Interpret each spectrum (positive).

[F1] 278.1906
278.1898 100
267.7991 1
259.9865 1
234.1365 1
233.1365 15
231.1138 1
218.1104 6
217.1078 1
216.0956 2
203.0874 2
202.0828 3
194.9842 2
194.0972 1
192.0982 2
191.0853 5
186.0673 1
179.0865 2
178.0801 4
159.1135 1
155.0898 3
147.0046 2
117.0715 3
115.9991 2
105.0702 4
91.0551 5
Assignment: Ion formula C20H24N+; adduct and structure open. A better scan would help confirm this. RT = 249 s

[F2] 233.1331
233.1330 100 C18H17+ (precursor)
218.1093 41 C17H14+•
217.1059 33
149.9289 13
141.0706 14 C11H9+ (loss of C7H8)
117.0706 16 C9H9+
91.0537 21 C7H7+
Assignment: Best ion formula, uncertain: C18H17+. RT = 250 s

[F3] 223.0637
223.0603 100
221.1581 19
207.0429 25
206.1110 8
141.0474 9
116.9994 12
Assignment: Reads as metal adduct ion. A better scan would help confirm this. RT = 269 s

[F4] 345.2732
345.2764 55 C18H37N2O4+ (precursor)
311.1765 3
305.0015 8
293.1447 4
291.1885 5
285.0773 8
253.1001 6
240.2379 6
227.2152 41
226.2150 100 C14H28NO+
202.1070 7 C9H16NO4+
197.0855 8
187.1125 7 C13H15O+
157.0718 9
Assignment: [M+H]+ of C18H36N2O4; a weak lead is CCCCCCCCCCCC(=O)NCCN(CCO)CC(=O)O or something close to it. A better scan would help confirm this. RT = 278 s.
Possible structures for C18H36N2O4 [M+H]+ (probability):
CCCCCCCCCCCC(=O)NCCN(CCO)CC(=O)O: 0.64
none of these: 0.36

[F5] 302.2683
302.2675 19 C17H36NO3+ (precursor)
285.2548 8
284.2552 30
283.1609 6
267.2554 6
266.2456 100 C17H32NO+ (loss of 2 H2O)
265.2215 6
264.2236 17
249.2363 7
239.2420 4
238.2569 9
237.2439 9
236.2350 20
233.0562 3
220.1932 6
217.9794 8
201.1857 9 C12H25O2+
200.2036 9
165.1619 7
113.0569 9
95.0886 9
81.0692 9 C6H9+
Assignment: Best ion formula, uncertain: C17H36NO3+. RT = 280 s.
Possible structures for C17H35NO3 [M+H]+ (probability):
2-dodecyl-5-(hydroxymethyl)pyrrolidine-3,4-diol, CCCCCCCCCCCCC1NC(CO)C(O)C1O: 0.12
2-(hydroxymethyl)-6-undecylpiperidine-3,4-diol, CCCCCCCCCCCC1CC(O)C(O)C(CO)N1: 0.05
2-(1-hydroxytridecyl)pyrrolidine-3,4-diol, CCCCCCCCCCCCC(O)C1NCC(O)C1O: 0.05
none of these: 0.78

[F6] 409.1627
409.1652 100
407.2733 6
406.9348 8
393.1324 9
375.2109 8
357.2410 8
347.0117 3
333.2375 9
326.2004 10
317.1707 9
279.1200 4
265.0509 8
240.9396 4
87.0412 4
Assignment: Best ion formula, uncertain: C22H26NaO6+. This ion alone may not settle the call. RT = 288 s

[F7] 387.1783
387.1808 14 C22H27O6+ (precursor)
385.1389 3
370.3199 1
369.1563 2
355.1181 2
337.9048 2
280.1111 2
279.1002 2
273.1021 2
267.1263 2
259.1927 2
255.1245 3
247.9049 2
245.0645 2
213.0955 2
149.1281 2
147.0615 10
130.0530 3
129.0556 2
127.1093 2
127.0442 4
126.0990 4
121.0639 13 C8H9O+
107.0836 2
106.0737 11
105.0695 100 C8H9+
101.0590 2
81.0341 7 C5H5O+
Assignment: C22H27O6+; most likely C22H26O6 as [M+H]+. No structure assigned. A better scan would help confirm this. RT = 289 s.
Possible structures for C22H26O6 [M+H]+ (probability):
Cc1ccc(C2OC3COC(c4ccc(C)cc4)OC3C(C(O)CO)O2)cc1: 0.42
Cc1ccccc1C1OC2COC(c3ccccc3C)OC2C(C(O)CO)O1: 0.06
Cc1ccc(C2OCC(C3OC(c4ccc(C)cc4)OC3C(O)CO)O2)cc1: 0.03
Cc1ccc(C2OCC(C(O)C(O)C3COC(c4ccc(C)cc4)O3)O2)cc1: 0.03
none of these: 0.46

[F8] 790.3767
509.1657 1
417.1576 1
410.1605 2
409.1617 19 C24H25O6+
406.2097 2
405.2101 7
404.2058 43 C22H30NO6+
389.1834 6
388.1825 19
387.7338 1
387.1799 100 C22H27O6+
369.1644 1
282.1035 1
281.1167 1
269.0283 1
268.1264 1
267.1218 15 C14H19O5+
265.1053 2
263.0904 1
245.0775 2
147.0650 4
129.0523 2
121.0643 8 C8H9O+
119.0553 1
115.0335 1
111.0394 2
106.0742 3
105.0697 28 C8H9+
Assignment: Best ion formula, uncertain: C44H56NO12+. This ion alone may not settle the call. RT = 290 s

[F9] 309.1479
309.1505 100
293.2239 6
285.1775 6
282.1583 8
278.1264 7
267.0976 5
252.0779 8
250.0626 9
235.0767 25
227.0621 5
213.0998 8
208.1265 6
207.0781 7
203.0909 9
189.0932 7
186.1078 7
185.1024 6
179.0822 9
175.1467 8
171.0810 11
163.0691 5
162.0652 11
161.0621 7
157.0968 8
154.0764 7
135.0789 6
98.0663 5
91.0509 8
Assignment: Best ion formula, uncertain: C20H21O3+. RT = 293 s

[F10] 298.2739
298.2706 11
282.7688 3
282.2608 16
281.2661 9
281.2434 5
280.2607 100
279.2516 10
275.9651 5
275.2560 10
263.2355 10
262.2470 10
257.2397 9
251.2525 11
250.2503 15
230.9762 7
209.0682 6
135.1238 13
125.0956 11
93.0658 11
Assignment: Ion formula C18H36NO2+; adduct and structure open. RT = 294 s

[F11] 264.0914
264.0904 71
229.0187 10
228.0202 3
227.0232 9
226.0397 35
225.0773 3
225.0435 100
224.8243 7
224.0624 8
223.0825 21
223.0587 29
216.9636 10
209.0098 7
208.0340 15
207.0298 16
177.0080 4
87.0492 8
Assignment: Reads as siloxane background ion. RT = 296 s

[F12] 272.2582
272.2576 100 C16H34NO2+ (precursor)
255.2493 26
254.2884 1
254.2473 76 C16H32NO+ (loss of H2O)
236.2365 8 C16H30N+ (loss of 2 H2O)
231.1301 3
229.9364 4
224.2340 16
220.1445 5
219.2032 3
210.2234 7
177.0153 1
121.1006 2
119.0512 5
109.1041 4
104.0716 4 C4H10NO2+
93.0675 6
Assignment: C16H34NO2+; most likely C16H33NO2 as [M+H]+. No structure assigned. A better scan would help confirm this. RT = 297 s

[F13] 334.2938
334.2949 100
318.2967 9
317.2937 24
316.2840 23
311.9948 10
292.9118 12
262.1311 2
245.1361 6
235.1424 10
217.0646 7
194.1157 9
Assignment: Best ion formula, uncertain: C18H40NO4+. A better scan would help confirm this. RT = 303 s

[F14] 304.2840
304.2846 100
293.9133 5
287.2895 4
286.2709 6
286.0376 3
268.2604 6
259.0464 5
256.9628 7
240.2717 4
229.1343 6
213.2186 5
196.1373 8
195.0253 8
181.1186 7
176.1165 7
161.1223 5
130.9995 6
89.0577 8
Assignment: Ion formula C17H38NO3+; adduct and structure open. A better scan would help confirm this. RT = 303 s

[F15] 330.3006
313.3018 9
312.2874 44 C19H38NO2+ (loss of H2O)
310.2821 14
306.9046 10
296.3092 3
295.2888 26
294.2767 100 C19H36NO+ (loss of 2 H2O)
293.2724 8
284.1579 5
278.2744 7
277.2153 13
274.2476 7
265.2629 10
264.2548 10
262.2545 9 C18H32N+ (loss of CH8O3)
235.1717 12
229.1604 6
228.2379 5
183.1324 9
125.9873 11
Assignment: C19H40NO3+; most likely C19H39NO3 as [M+H]+. No structure assigned. RT = 310 s.
Possible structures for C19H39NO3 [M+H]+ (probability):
3,4-dihydroxy-N-pentadecylbutanamide, CCCCCCCCCCCCCCCNC(=O)CC(O)CO: 0.11
Penaresidin A, CCC(C)C(O)CCCCCCCCCCC1NC(CO)C1O: 0.11
CCCCCCCCCCCCCCC(O)CC(=O)NCCO (in silico): 0.10
none of these: 0.68

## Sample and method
Organism: Homo sapiens
Acquired on: maXis
Preparation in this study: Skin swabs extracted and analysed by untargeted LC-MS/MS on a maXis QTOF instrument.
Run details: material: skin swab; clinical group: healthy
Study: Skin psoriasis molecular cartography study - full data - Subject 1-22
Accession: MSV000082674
